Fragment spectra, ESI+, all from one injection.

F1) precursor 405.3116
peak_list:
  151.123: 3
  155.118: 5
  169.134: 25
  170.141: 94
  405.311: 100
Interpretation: Candidate ion formulas, none certain: C24H41N2O3+ (96% of fragment height). The first would be C24H40N2O3 as [M+H]+. Under C24H41N2O3+: assigned ions: 169.134 C9H17N2O+, 155.118 C8H15N2O+. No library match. It comes off at 756 s.

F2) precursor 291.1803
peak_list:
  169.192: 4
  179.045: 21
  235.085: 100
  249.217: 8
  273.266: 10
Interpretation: Ion formula probably C14H27O6+. Another ion of the same compound would help confirm this. Some main peaks are unassigned, so the spectrum may be mixed. It comes off at 750 s.

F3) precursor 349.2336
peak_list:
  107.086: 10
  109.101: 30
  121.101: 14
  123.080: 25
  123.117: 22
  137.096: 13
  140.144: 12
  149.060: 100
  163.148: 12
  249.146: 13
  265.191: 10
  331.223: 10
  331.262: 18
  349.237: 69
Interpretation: Candidate ion formulas, none certain: C16H33N2O6+ (91% of fragment height). The first would be C16H32N2O6 as [M+H]+. Under C16H33N2O6+: main product ions: 331.223 C16H31N2O5+, 265.191 C15H25N2O2+, 249.146 C10H21N2O5+, 163.148 C12H19+, 149.060 C9H9O2+, 140.144 C9H18N+, 137.096 C9H13O+, 123.117 C9H15+, 123.080 C8H11O+, 121.101 C9H13+, 109.101 C8H13+, 107.086 C8H11+. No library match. It comes off at 727 s.

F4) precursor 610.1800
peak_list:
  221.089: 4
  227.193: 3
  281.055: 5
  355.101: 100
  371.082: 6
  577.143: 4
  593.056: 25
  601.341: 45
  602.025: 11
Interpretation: Reads as siloxane background ion. This scan alone may not settle the call. It comes off at 744 s.

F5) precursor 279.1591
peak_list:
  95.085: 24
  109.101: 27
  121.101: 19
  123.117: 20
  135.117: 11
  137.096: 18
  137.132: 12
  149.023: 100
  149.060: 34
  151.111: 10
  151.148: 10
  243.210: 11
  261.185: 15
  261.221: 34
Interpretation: Ion C16H23O4+, likely [M+H]+ of C16H22O4; structure open. Class: Benzene and substituted derivatives. It comes off at 785 s.
Candidates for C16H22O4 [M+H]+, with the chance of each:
- Dibutyl phthalate, CCCCOC(=O)c1ccccc1C(=O)OCCCC 17%
- Diisobutyl phthalate, CC(C)COC(=O)c1ccccc1C(=O)OCC(C)C 10%
- Octyl hydrogen phthalate, CCCCCCCCOC(=O)c1ccccc1C(=O)O 8%
- MEHP, CCCCC(CC)COC(=O)c1ccccc1C(=O)O 4%
- none of these 61%
Fragment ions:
- 95.085 C7H11+
- 109.101 C8H13+
- 121.101 C9H13+
- 123.117 C9H15+
- 135.117 C10H15+
- 137.096 C9H13O+
- 137.132 C10H17+
- 149.023 C8H5O3+
- 149.060 C9H9O2+
- 151.111 C10H15O+
- 151.148 C11H19+

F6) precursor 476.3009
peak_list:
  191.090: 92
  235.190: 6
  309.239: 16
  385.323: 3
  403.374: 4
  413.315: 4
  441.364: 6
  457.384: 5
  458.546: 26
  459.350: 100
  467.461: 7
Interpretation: Ion formula probably C27H42NO6+. Some main peaks are unassigned, so the spectrum may be mixed. It comes off at 782 s.

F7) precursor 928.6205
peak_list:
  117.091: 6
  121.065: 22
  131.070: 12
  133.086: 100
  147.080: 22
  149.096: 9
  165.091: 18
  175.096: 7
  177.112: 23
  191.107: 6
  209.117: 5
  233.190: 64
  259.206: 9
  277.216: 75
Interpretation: [M+NH4]+ of C46H86O17; a weak lead is CCCCCCCCc1ccc(OCCOCCOCCOCCOCCOCCOCCOCCOCCOCCOCCOCCOCCOCCOCCOCCO)cc1 or something close to it. It comes off at 774 s.
Candidates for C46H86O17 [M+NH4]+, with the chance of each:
- CC(C)(C)CC(C)(C)c1ccc(OCCOCCOCCOCCOCCOCCOCCOCCOCCOCCOCCOCCOCCOCCOCCOCCO)cc1 27%
- CCCCCCCCc1ccc(OCCOCCOCCOCCOCCOCCOCCOCCOCCOCCOCCOCCOCCOCCOCCOCCO)cc1 13%
- none of these 60%
Fragment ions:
- 117.091 C6H13O2+
- 121.065 C8H9O+
- 131.070 C6H11O3+
- 133.086 C6H13O3+
- 147.080 C10H11O+
- 149.096 C10H13O+
- 165.091 C10H13O2+
- 175.096 C8H15O4+
- 177.112 C8H17O4+
- 191.107 C12H15O2+
- 209.117 C12H17O3+
- 233.190 C16H25O+
- 259.206 C18H27O+
- 277.216 C18H29O2+

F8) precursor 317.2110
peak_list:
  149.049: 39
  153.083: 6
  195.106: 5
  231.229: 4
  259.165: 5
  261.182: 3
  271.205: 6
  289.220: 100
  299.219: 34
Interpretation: Ion formula probably C20H29O3+. It comes off at 741 s.

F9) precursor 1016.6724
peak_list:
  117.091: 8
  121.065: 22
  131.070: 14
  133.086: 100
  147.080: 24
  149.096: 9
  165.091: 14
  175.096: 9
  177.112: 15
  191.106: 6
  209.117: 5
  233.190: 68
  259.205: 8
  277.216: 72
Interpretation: Ion C50H98NO19+, likely [M+NH4]+ of C50H94O19; structure open. It comes off at 762 s.
Candidates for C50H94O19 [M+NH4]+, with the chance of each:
- CC(C)(C)CC(C)(C)c1ccc(OCCOCCOCCOCCOCCOCCOCCOCCOCCOCCOCCOCCOCCOCCOCCOCCOCCOCCO)cc1 30%
- CCCCCCCCc1ccc(OCCOCCOCCOCCOCCOCCOCCOCCOCCOCCOCCOCCOCCOCCOCCOCCOCCOCCO)cc1 28%
- none of these 42%
Fragment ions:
- 117.091 C6H13O2+
- 121.065 C8H9O+
- 131.070 C6H11O3+
- 133.086 C6H13O3+
- 147.080 C10H11O+
- 149.096 C10H13O+
- 165.091 C10H13O2+
- 175.096 C8H15O4+
- 177.112 C8H17O4+
- 191.106 C12H15O2+
- 209.117 C12H17O3+
- 233.190 C16H25O+
- 259.205 C18H27O+
- 277.216 C18H29O2+

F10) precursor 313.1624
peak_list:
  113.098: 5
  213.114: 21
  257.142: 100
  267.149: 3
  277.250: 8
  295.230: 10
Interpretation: Ion formula probably C14H26NaO6+. This scan alone may not settle the call. Some main peaks are unassigned, so the spectrum may be mixed. It comes off at 736 s.

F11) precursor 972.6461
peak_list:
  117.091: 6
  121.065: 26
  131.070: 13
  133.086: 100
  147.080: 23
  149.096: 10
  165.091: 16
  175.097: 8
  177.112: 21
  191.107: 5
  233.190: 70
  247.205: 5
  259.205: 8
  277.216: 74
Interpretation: Ion C48H94NO18+, likely [M+NH4]+ of C48H90O18; structure open. It comes off at 768 s.
Candidates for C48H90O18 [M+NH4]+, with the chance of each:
- CC(C)(C)CC(C)(C)c1ccc(OCCOCCOCCOCCOCCOCCOCCOCCOCCOCCOCCOCCOCCOCCOCCOCCOCCO)cc1 20%
- CCCCCCCCc1ccc(OCCOCCOCCOCCOCCOCCOCCOCCOCCOCCOCCOCCOCCOCCOCCOCCOCCO)cc1 18%
- none of these 62%
Fragment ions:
- 117.091 C6H13O2+
- 121.065 C8H9O+
- 131.070 C6H11O3+
- 133.086 C6H13O3+
- 147.080 C10H11O+
- 149.096 C10H13O+
- 165.091 C10H13O2+
- 175.097 C8H15O4+
- 177.112 C8H17O4+
- 191.107 C12H15O2+
- 233.190 C16H25O+
- 247.205 C17H27O+
- 259.205 C18H27O+
- 277.216 C18H29O2+

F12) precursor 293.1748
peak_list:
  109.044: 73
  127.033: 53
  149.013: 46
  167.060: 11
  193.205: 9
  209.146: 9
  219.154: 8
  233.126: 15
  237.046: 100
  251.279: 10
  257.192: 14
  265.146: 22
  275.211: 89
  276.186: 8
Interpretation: Ion formula probably C17H25O4+. This scan alone may not settle the call. Some main peaks are unassigned, so the spectrum may be mixed. It comes off at 775 s.

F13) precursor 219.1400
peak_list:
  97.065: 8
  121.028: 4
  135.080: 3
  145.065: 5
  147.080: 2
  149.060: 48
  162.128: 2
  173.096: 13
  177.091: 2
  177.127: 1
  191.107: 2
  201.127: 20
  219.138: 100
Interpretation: Ion C14H19O2+, likely [M+H]+ of C14H18O2; structure open. It comes off at 730 s.
Fragment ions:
- 97.065 C6H9O+
- 121.028 C7H5O2+ (C7H14 lost)
- 135.080 C9H11O+ (C5H8O lost)
- 145.065 C10H9O+ (C4H10O lost)
- 147.080 C10H11O+ (C4H8O lost)
- 149.060 C9H9O2+ (C5H10 lost)
- 173.096 C12H13O+ (C2H6O lost)
- 177.091 C11H13O2+ (C3H6 lost)
- 191.107 C12H15O2+ (C2H4 lost)
- 201.127 C14H17O+ (H2O lost)
- 219.138 precursor

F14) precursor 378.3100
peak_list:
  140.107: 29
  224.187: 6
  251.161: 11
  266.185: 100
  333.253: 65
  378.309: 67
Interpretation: Mass differences fit C2H7N to 333.253. Candidate ion formulas, none certain: C22H40N3O2+ (89% of fragment height). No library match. It comes off at 724 s.

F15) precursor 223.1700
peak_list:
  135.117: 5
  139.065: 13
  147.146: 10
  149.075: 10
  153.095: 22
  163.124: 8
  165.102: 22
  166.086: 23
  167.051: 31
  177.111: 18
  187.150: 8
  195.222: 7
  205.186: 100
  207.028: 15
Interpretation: Ion formula probably C14H23O2+. This scan alone may not settle the call. Some main peaks are unassigned, so the spectrum may be mixed. It comes off at 729 s.

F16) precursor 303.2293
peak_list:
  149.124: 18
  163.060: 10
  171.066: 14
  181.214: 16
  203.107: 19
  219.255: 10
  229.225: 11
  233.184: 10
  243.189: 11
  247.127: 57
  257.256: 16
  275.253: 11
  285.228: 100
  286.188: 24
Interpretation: The ion is C18H32NaO2+. Another ion of the same compound would help confirm this. Some main peaks are unassigned, so the spectrum may be mixed. It comes off at 747 s.

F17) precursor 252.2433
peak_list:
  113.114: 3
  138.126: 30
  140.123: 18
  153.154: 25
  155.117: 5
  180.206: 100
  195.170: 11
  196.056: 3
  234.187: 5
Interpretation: The ion is C15H30N3+. This scan alone may not settle the call. Some main peaks are unassigned, so the spectrum may be mixed. It comes off at 752 s.

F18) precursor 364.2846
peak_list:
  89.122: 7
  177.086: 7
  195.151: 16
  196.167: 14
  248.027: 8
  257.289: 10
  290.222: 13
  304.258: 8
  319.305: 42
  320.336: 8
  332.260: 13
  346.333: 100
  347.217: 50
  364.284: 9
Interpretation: Ion formula probably C22H38NO3+. Some main peaks are unassigned, so the spectrum may be mixed. It comes off at 733 s.

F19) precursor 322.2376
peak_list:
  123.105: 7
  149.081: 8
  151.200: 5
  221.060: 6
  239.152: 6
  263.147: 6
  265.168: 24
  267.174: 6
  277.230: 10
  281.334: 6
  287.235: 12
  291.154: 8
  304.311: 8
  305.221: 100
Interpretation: Ion formula probably C19H32NO3+. Some main peaks are unassigned, so the spectrum may be mixed. It comes off at 743 s.

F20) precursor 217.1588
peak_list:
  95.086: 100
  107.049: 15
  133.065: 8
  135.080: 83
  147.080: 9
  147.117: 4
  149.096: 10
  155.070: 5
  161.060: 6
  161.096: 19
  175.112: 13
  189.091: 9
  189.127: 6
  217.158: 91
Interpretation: Ion C15H21O+, likely [M+H]+ of C15H20O; structure open. It comes off at 765 s.
Fragment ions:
- 95.086 C7H11+
- 107.049 C7H7O+
- 133.065 C9H9O+ (C6H12 lost)
- 135.080 C9H11O+ (C6H10 lost)
- 147.080 C10H11O+ (C5H10 lost)
- 149.096 C10H13O+ (C5H8 lost)
- 161.096 C11H13O+ (C4H8 lost)
- 175.112 C12H15O+ (C3H6 lost)
- 189.127 C13H17O+ (C2H4 lost)
- 217.158 precursor

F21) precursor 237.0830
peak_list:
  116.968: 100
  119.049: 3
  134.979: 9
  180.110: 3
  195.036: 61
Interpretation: Reads as calcium adduct ion (CaC8H21O3S+). It comes off at 783 s.

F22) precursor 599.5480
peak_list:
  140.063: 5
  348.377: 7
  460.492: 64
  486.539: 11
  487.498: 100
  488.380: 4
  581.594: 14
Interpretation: Ion C35H67N8+, likely [M+H]+ of C35H66N8; structure open. This scan alone may not settle the call. It comes off at 735 s.
Candidates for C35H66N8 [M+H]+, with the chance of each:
- CC(C)(C)CC(C)(C)Nc1nc2nc(n1)N(C1CC(C)(C)NC(C)(C)C1)CCCCCCN2C1CC(C)(C)NC(C)(C)C1 20%
- Cc1nc(NC2CCCCC2)nc(N(CCCCCCN(C)C2CC(C)(C)NC(C)(C)C2)C2CC(C)(C)NC(C)(C)C2)n1 5%
- none of these 75%

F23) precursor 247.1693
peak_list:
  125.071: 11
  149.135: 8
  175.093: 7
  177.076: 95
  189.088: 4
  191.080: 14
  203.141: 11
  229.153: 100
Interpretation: The ion is C16H23O2+. This scan alone may not settle the call. Some main peaks are unassigned, so the spectrum may be mixed. It comes off at 770 s.

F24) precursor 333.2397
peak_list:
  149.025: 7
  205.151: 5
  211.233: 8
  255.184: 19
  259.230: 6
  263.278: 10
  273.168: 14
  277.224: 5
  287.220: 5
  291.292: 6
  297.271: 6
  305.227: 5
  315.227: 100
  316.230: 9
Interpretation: Candidate ion formulas, none certain: C16H33N2O5+ (48% of fragment height). The first would be C16H32N2O5 as [M+H]+. Under C16H33N2O5+: assigned ions: 315.227 C16H31N2O4+, 273.168 C14H25O5+. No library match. It comes off at 756 s.

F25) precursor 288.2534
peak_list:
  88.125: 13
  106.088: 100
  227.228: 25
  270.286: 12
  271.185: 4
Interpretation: The ion is C16H34NO3+. This scan alone may not settle the call. Some main peaks are unassigned, so the spectrum may be mixed. It comes off at 756 s.

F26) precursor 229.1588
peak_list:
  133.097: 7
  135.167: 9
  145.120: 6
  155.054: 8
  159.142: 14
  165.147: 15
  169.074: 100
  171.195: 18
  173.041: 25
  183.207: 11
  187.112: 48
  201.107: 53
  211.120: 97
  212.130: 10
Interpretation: The ion is C16H21O+. This scan alone may not settle the call. Some main peaks are unassigned, so the spectrum may be mixed. It comes off at 781 s.

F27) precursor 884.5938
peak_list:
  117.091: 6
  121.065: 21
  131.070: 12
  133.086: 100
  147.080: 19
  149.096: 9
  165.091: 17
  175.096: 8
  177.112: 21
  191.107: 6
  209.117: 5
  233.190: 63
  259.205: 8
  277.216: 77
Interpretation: Ion C44H86NO16+, likely [M+NH4]+ of C44H82O16; structure open. It comes off at 779 s.
Candidates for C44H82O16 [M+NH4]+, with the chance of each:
- CC(C)(C)CC(C)(C)c1ccc(OCCOCCOCCOCCOCCOCCOCCOCCOCCOCCOCCOCCOCCOCCOCCO)cc1 42%
- CCCCCCCCc1ccc(OCCOCCOCCOCCOCCOCCOCCOCCOCCOCCOCCOCCOCCOCCOCCO)cc1 12%
- none of these 46%
Fragment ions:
- 117.091 C6H13O2+
- 121.065 C8H9O+
- 131.070 C6H11O3+
- 133.086 C6H13O3+
- 147.080 C10H11O+
- 149.096 C10H13O+
- 165.091 C10H13O2+
- 175.096 C8H15O4+
- 177.112 C8H17O4+
- 191.107 C12H15O2+
- 209.117 C12H17O3+
- 233.190 C16H25O+
- 259.205 C18H27O+
- 277.216 C18H29O2+

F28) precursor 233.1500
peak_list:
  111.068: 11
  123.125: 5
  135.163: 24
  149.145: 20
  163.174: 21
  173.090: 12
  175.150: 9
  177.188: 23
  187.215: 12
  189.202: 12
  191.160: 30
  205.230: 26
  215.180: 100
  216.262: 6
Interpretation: Ion formula probably C13H22NaO2+. Another ion of the same compound would help confirm this. Some main peaks are unassigned, so the spectrum may be mixed. It comes off at 740 s.

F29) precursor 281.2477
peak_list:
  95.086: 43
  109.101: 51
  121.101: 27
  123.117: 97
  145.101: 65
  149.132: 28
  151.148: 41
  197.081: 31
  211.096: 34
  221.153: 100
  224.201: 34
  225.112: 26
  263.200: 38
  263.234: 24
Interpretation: The ion is C18H33O2+. It comes off at 759 s.
Fragment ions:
- 95.086 C7H11+
- 109.101 C8H13+
- 121.101 C9H13+
- 123.117 C9H15+
- 145.101 C11H13+
- 149.132 C11H17+
- 151.148 C11H19+

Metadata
Organism or sample type: Homo sapiens
Acquired on: LTQ Orbitrap Velos
Preparation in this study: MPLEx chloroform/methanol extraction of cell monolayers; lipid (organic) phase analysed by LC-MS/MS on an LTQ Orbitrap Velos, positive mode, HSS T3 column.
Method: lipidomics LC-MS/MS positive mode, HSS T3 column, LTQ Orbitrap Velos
Time: 0 h
Material: primary human airway epithelial cells
Treatment: icMERS-CoV infection
Study: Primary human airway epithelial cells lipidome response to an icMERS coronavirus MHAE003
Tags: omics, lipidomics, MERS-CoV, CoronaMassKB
